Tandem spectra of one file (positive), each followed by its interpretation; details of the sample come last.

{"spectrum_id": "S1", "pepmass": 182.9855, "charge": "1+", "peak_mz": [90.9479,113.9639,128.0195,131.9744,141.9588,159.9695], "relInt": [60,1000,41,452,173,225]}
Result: Reads as inorganic or metal-containing ion. RT = 0.3 min

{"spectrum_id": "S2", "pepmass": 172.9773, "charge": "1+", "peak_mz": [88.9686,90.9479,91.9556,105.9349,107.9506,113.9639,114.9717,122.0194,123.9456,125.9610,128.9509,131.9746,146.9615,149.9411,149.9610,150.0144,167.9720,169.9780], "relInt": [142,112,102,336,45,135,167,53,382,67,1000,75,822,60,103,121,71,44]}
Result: Reads as inorganic or metal-containing ion. RT = 0.3 min

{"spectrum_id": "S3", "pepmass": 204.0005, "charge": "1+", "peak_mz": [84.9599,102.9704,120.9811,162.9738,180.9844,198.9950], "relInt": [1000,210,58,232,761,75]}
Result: Reads as inorganic or metal-containing ion. RT = 0.3 min

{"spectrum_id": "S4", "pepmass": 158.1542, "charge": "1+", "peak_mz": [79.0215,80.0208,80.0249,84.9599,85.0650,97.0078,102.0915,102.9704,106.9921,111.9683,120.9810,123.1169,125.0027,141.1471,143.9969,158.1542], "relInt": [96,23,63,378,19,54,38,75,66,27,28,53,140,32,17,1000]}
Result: Ion formula probably C9H20NO+. RT = 0.3 min

{"spectrum_id": "S5", "pepmass": 171.1494, "charge": "1+", "peak_mz": [79.0547,82.0653,88.9528,93.0371,96.0809,103.9397,106.9634,113.1075,114.0916,121.9502,126.9555,130.0172,139.0727,144.9660,148.0181,153.1390,154.1228,171.1494], "relInt": [18,19,108,16,131,15,22,60,46,17,40,19,32,35,22,56,166,1000], "label": ["C6H7+ (C3H12N2O lost)","C5H8N+ (C4H11NO lost)","","","C6H10N+ (C3H9NO lost)","","","C6H13N2+ (C3H6O lost)","C6H12NO+ (C3H7N lost)","","","","","","","C9H17N2+ (H2O lost)","C9H16NO+ (NH3 lost)","precursor"]}
Result: C9H19N2O+; most likely C9H18N2O as [M+H]+. No structure assigned. RT = 0.4 min

{"spectrum_id": "S6", "pepmass": 230.0462, "charge": "1+", "peak_mz": [130.0867,139.0241,166.0479,230.0464], "relInt": [51,200,1000,496], "label": ["C6H12NO2+ (CHNaO2S lost)","","C6H9NNaO3+ (CH4OS lost)","precursor"]}
Result: C7H13NNaO4S+; most likely C7H13NO4S as [M+Na]+. No structure assigned. RT = 0.4 min

{"spectrum_id": "S7", "pepmass": 208.0641, "charge": "1+", "peak_mz": [84.0446,84.9599,88.0395,102.9704,116.0707,120.9809,125.9864,143.9971,144.0657,162.0075,163.0424,180.0689,184.9696], "relInt": [234,1000,330,186,53,67,202,450,883,47,44,62,76], "label": ["C4H6NO+","","C3H6NO2+","","C5H10NO2+ (C2H4O2S lost)","","CH4NO4S+ (C6H10 lost)","","C6H10NO3+ (CH4OS lost)","","C6H11O3S+ (CH3NO lost)","C6H14NO3S+ (CO lost)",""]}
Result: Ion formula probably C7H14NO4S+. RT = 0.4 min

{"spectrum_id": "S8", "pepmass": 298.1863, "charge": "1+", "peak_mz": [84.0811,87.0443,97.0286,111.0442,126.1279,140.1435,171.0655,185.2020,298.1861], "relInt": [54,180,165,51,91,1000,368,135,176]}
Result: Small ions: 97.0286 C5H5O2+, 87.0443 C4H7O2+, 84.0811 C5H10N+. RT = 0.5 min

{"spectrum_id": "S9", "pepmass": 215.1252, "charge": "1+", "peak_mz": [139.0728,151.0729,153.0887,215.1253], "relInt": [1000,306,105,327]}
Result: [M+H]+ of C7H14N6O2; a weak lead is 2-N,4-N-bis(methoxymethyl)-1,3,5-triazine-2,4,6-triamine, COCNc1nc(N)nc(NCOC)n1 or something close to it. RT = 0.5 min.
Structure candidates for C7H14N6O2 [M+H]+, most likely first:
  0.30 2-N,2-N-bis(methoxymethyl)-1,3,5-triazine-2,4,6-triamine, COCN(COC)c1nc(N)nc(N)n1
  0.30 2-N,4-N-bis(methoxymethyl)-1,3,5-triazine-2,4,6-triamine, COCNc1nc(N)nc(NCOC)n1
  0.40 none of these

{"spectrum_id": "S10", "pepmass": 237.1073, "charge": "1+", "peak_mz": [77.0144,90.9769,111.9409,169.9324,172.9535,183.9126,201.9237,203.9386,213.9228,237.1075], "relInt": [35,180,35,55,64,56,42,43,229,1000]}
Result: Composition C7H14N6NaO2+; not identified further. This ion alone may not settle the call. RT = 0.5 min

{"spectrum_id": "S11", "pepmass": 240.1808, "charge": "1+", "peak_mz": [89.0599,107.0703,133.0861,151.0969,177.1124,195.1230], "relInt": [425,59,311,60,72,1000], "label": ["C4H9O2+","C4H11O3+","","C6H15O4+ (C4H11NO lost)","C8H17O4+ (C2H9NO lost)","C8H19O5+ (C2H7N lost)"]}
Result: [M+NH4]+ of C10H22O5, probably 3,6,9,12-Tetraoxatetradecan-1-ol, CCOCCOCCOCCOCCO. RT = 0.5 min.
Structure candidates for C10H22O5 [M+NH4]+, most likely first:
  0.73 3,6,9,12-Tetraoxatetradecan-1-ol, CCOCCOCCOCCOCCO
  0.27 none of these

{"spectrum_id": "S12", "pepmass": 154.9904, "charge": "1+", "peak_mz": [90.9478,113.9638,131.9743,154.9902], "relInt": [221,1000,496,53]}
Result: Reads as inorganic or metal-containing ion. RT = 0.6 min

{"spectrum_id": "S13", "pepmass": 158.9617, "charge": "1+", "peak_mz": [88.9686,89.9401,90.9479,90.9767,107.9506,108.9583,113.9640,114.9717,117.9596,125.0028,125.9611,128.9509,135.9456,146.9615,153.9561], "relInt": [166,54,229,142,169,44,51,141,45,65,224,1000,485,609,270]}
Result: Reads as inorganic or metal-containing ion. RT = 0.6 min

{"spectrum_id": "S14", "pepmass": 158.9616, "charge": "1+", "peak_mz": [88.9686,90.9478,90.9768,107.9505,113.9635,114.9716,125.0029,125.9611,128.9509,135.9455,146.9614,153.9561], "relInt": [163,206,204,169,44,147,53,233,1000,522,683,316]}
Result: Reads as inorganic or metal-containing ion. RT = 0.9 min

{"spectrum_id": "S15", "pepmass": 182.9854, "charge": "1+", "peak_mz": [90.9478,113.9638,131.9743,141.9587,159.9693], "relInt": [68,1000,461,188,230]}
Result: Reads as inorganic or metal-containing ion. RT = 1.4 min

{"spectrum_id": "S16", "pepmass": 316.2122, "charge": "1+", "peak_mz": [85.0649,99.0440,102.0914,115.0390,149.0598,150.0631,159.0653,176.0920,216.1235,316.2123], "relInt": [55,50,38,36,45,38,148,189,819,1000], "label": ["C5H9O+","C5H7O2+","C5H12NO+","C5H7O3+","C9H9O2+","","C7H11O4+","C7H14NO4+","C10H18NO4+","precursor"]}
Result: [M+H]+ of C16H29NO5; best candidate, uncertain: COC(=O)CCC(=O)OCCN1C(C)(C)CC(O)CC1(C)C. RT = 1.6 min.
Structure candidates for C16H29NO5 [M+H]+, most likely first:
  0.65 COC(=O)CCC(=O)OCCN1C(C)(C)CC(O)CC1(C)C
  0.06 C=C(CC(=O)OC)OOCCN1C(C)(C)CC(O)CC1(C)C
  0.03 COC(=O)CCC(=O)OCCN1C(C)(C)CCC(O)C1(C)C
  0.26 none of these

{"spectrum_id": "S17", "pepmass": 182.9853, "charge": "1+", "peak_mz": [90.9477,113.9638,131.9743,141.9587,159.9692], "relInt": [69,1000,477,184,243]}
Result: Reads as inorganic or metal-containing ion. RT = 1.7 min

{"spectrum_id": "S18", "pepmass": 300.2020, "charge": "1+", "peak_mz": [89.0599,133.0861,177.1122,283.1755], "relInt": [1000,506,189,501], "label": ["C4H9O2+","C6H13O3+","","C12H27O7+ (NH3 lost)"]}
Result: [M+NH4]+ of C12H26O7; best candidate, uncertain: Hexaethylene glycol, OCCOCCOCCOCCOCCOCCO. Class: Organooxygen compounds. RT = 1.8 min.
Structure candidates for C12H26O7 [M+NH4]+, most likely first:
  0.67 Hexaethylene glycol, OCCOCCOCCOCCOCCOCCO
  0.33 none of these

{"spectrum_id": "S19", "pepmass": 395.4112, "charge": "1+", "peak_mz": [140.1434,265.0312,282.2909,395.4113], "relInt": [702,203,133,1000], "label": ["C9H18N+","","C17H36N3+","precursor"]}
Result: [M+H]+ of C24H50N4, probably HALS: 61260-55-7, CC1(C)CC(NCCCCCCNC2CC(C)(C)NC(C)(C)C2)CC(C)(C)N1. RT = 2.0 min.
Structure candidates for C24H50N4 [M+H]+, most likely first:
  0.72 HALS: 61260-55-7, CC1(C)CC(NCCCCCCNC2CC(C)(C)NC(C)(C)C2)CC(C)(C)N1
  0.05 CC1NC(C)(C)CC(NCCCCCCNC2CC(C)(C)NC(C)C2C)C1C
  0.23 none of these

{"spectrum_id": "S20", "pepmass": 344.2282, "charge": "1+", "peak_mz": [89.0599,133.0860,177.1124,327.2018], "relInt": [1000,671,160,336], "label": ["C4H9O2+","C6H13O3+","C8H17O4+","C14H31O8+ (NH3 lost)"]}
Result: [M+NH4]+ of C14H30O8, probably heptaethylene glycol, OCCOCCOCCOCCOCCOCCOCCO. Class: Organooxygen compounds. RT = 2.2 min.
Structure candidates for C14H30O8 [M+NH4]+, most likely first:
  0.79 heptaethylene glycol, OCCOCCOCCOCCOCCOCCOCCO
  0.21 none of these

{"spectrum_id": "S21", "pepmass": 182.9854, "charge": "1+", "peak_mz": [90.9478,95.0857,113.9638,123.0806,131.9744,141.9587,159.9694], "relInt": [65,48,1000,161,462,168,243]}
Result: Reads as inorganic or metal-containing ion. This scan alone may not settle the call. RT = 2.2 min

{"spectrum_id": "S22", "pepmass": 257.1361, "charge": "1+", "peak_mz": [151.0729,163.0729,165.0886,195.0990], "relInt": [812,178,1000,296], "label": ["","C6H7N6+ (C3H10O3 lost)","C6H9N6+ (C3H8O3 lost)","C7H11N6O+ (C2H6O2 lost)"]}
Result: Ion formula probably C9H17N6O3+. RT = 2.2 min.
Structure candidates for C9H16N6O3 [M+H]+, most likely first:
  0.11 COCNc1nc(NCC=O)nc(NCOC)n1
  0.05 N-[4,6-bis(methoxymethylamino)-1,3,5-triazin-2-yl]acetamide, COCNc1nc(NCOC)nc(NC(C)=O)n1
  0.84 none of these

{"spectrum_id": "S23", "pepmass": 388.2547, "charge": "1+", "peak_mz": [87.0442,89.0599,133.0860,177.1123,371.2280], "relInt": [41,1000,614,193,236], "label": ["C4H7O2+","C4H9O2+","C6H13O3+","C8H17O4+","C16H35O9+ (NH3 lost)"]}
Result: [M+NH4]+ of C16H34O9, probably Octaethylene glycol, OCCOCCOCCOCCOCCOCCOCCOCCO. Class: Organooxygen compounds. RT = 2.3 min.
Structure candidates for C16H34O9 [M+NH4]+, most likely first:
  0.77 Octaethylene glycol, OCCOCCOCCOCCOCCOCCOCCOCCO
  0.23 none of these

{"spectrum_id": "S24", "pepmass": 432.2805, "charge": "1+", "peak_mz": [87.0442,89.0598,133.0860,177.1123,415.2541], "relInt": [57,1000,734,201,218], "label": ["C4H7O2+","C4H9O2+","C6H13O3+","C8H17O4+","C18H39O10+ (NH3 lost)"]}
Result: [M+NH4]+ of C18H38O10, probably Nonaethylene glycol, OCCOCCOCCOCCOCCOCCOCCOCCOCCO. Class: Organooxygen compounds. RT = 2.4 min.
Structure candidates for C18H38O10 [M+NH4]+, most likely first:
  0.75 Nonaethylene glycol, OCCOCCOCCOCCOCCOCCOCCOCCOCCO
  0.25 none of these

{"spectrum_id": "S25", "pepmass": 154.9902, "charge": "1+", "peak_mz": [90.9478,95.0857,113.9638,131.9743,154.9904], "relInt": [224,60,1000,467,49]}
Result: Probably not a sample metabolite as such: iron adduct ion, FeC4H7N2O+. RT = 2.4 min

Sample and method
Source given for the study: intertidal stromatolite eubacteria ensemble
Instrument: Q Exactive
Study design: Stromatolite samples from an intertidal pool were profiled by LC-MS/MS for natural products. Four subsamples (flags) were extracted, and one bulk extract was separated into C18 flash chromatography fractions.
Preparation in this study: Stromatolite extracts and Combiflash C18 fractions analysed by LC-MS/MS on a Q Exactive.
Setting: intertidal pool
Project: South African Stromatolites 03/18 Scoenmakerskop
